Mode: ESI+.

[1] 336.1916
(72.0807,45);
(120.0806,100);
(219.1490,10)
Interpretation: Likely formula C17H25N3O4 ([M+H]+, ion C17H26N3O4+). (p = 1.00). It comes off at 2.1 min. CE 50.
Chance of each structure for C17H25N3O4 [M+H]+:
- 30% Phe-Val-Ala, CC(NC(=O)C(NC(=O)C(N)Cc1ccccc1)C(C)C)C(=O)O
- 9% Val-Phe-Ala, CC(NC(=O)C(Cc1ccccc1)NC(=O)C(N)C(C)C)C(=O)O
- 4% Val-Ala-Phe, CC(NC(=O)C(N)C(C)C)C(=O)NC(Cc1ccccc1)C(=O)O
- 57% not listed

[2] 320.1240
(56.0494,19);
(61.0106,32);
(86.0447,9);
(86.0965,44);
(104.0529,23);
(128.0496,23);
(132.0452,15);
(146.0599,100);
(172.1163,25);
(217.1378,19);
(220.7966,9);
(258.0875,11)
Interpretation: Likely formula C15H17N3O5 ([M+H]+, ion C15H18N3O5+). This scan alone may not settle the call. (p = 0.89). It comes off at 2.1 min. CE 50.

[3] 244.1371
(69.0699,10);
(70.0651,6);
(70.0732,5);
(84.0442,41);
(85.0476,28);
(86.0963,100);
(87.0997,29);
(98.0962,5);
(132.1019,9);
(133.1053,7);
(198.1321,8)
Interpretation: The ion is C11H19N2O4+. The selected precursor is its M+1 isotope peak. (p = 0.96). It comes off at 2.1 min. CE 50.

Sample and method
Mass spectrometer: Thermo Orbitrap Exploris 240
This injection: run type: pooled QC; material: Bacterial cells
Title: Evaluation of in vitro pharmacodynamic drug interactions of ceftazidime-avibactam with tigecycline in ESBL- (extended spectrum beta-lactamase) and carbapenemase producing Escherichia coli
